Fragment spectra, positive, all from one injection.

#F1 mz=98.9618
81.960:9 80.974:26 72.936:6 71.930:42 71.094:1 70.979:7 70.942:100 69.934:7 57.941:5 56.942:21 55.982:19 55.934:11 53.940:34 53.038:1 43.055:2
Likely inorganic or metal-containing ion. Confidence 0.80.

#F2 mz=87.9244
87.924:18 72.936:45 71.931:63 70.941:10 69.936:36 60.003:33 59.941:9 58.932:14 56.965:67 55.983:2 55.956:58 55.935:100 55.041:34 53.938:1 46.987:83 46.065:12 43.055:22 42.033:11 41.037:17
Likely inorganic or metal-containing ion. Confidence 0.80.

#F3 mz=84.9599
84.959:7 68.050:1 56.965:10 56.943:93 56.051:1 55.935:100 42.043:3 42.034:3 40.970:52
Likely inorganic or metal-containing ion. Confidence 0.80.

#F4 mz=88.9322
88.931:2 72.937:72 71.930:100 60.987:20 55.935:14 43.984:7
Likely inorganic or metal-containing ion. Confidence 0.80.

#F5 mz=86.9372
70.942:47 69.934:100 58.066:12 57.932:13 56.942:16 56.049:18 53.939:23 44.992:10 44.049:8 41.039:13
No formula scored well. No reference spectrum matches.

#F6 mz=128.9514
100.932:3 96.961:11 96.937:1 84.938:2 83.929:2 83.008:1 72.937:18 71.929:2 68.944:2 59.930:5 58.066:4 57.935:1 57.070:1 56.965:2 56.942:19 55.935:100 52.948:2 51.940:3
Likely inorganic or metal-containing ion. Confidence 0.80.

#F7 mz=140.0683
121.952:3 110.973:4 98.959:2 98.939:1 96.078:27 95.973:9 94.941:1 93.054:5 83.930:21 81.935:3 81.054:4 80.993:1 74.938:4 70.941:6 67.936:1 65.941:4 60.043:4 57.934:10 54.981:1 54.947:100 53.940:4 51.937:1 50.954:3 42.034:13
Tentative composition C5H11NNaO2+. This spectrum alone may not be enough to confirm it. Some main peaks are unassigned, so the spectrum may be mixed.

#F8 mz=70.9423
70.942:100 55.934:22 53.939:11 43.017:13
Likely inorganic or metal-containing ion. Confidence 0.80.

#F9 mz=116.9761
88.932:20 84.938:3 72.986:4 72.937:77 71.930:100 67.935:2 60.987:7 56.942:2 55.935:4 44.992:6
Likely inorganic or metal-containing ion. Confidence 0.80.

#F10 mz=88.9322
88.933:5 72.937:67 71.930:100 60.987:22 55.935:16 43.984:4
Likely inorganic or metal-containing ion. Confidence 0.80.

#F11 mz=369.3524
369.351:86[precursor] 259.237:13 257.226:19[C19H29+] 243.210:32[C18H27+] 233.225:18[C17H29+] 229.196:13 203.180:12[C15H23+] 193.193:16 189.162:26 175.147:23[C13H19+] 165.162:13 161.132:75[C12H17+] 151.147:13[C11H19+] 149.132:17[C11H17+] 147.116:100[C11H15+] 135.116:65[C10H15+] 123.117:22[C9H15+] 121.098:26 109.101:29[C8H13+] 107.086:11[C8H11+] 97.102:28[C7H13+] 95.085:42[C7H11+] 83.085:34[C6H11+] 81.070:42[C6H9+] 72.081:13 69.069:12[C5H9+] 67.054:13[C5H7+] 57.071:22[C4H9+]
Tentatively 5-beta-cholestan-3-beta,6-beta-diol, CC(C)CCCC(C)C1CCC2C3CC(O)C4CC(O)CCC4(C)C3CCC12C or a related isomer (C27H48O2, [M+H-2H2O]+). Class: Steroids and steroid derivatives. Confidence 0.66.

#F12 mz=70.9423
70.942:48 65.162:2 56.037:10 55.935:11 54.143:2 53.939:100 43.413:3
Likely inorganic or metal-containing ion. This scan alone may not settle the call. Confidence 0.78.

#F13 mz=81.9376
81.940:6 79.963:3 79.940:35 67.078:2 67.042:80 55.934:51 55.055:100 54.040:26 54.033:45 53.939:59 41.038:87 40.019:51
No formula scored well. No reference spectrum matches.

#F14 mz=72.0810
72.082:79[precursor] 67.428:1 57.276:5 57.058:41 56.049:25[C3H6N+ (CH4 lost)] 55.991:2 55.934:100 55.202:2 55.055:61[C4H7+ (NH3 lost)] 44.050:42[C2H6N+ (C2H4 lost)] 43.054:8[C3H7+ (CH3N lost)] 42.226:6 42.034:80[C2H4N+ (C2H6 lost)] 41.039:19[C3H5+ (CH5N lost)] 40.081:1 40.017:2
C4H10N+; most likely C4H9N as [M+H]+. No structure assigned. Confidence 0.93.

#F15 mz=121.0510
121.051:100[precursor] 105.068:1 104.022:1 94.084:1 94.040:54[C4H4N3+ (HCN lost)] 92.899:1 79.942:5 77.038:1 70.943:1 67.029:19[C3H3N2+ (C2H2N2 lost)] 60.987:3 56.942:1 53.939:2 52.018:2[C3H2N+ (C2H3N3 lost)] 51.025:1 43.029:1 42.033:1
Likely Purine, c1ncc2nc[nH]c2n1 (C5H4N4, [M+H]+). Class: Diazines. Confidence 0.80.
Ranked candidates for C5H4N4 [M+H]+: Purine, c1ncc2nc[nH]c2n1 0.80; 4-aminopyrimidine-5-carbonitrile, N#Cc1cncnc1N 0.04; 1H-pyrrolo[2,3-d]imidazol-5-imine, N=C1C=c2[nH]cnc2=N1 0.03; something else 0.13

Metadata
Species: Homo sapiens
Instrument: 6545 Q-TOF LC/MS
Sample metadata: dose: 25 uL injection
Title: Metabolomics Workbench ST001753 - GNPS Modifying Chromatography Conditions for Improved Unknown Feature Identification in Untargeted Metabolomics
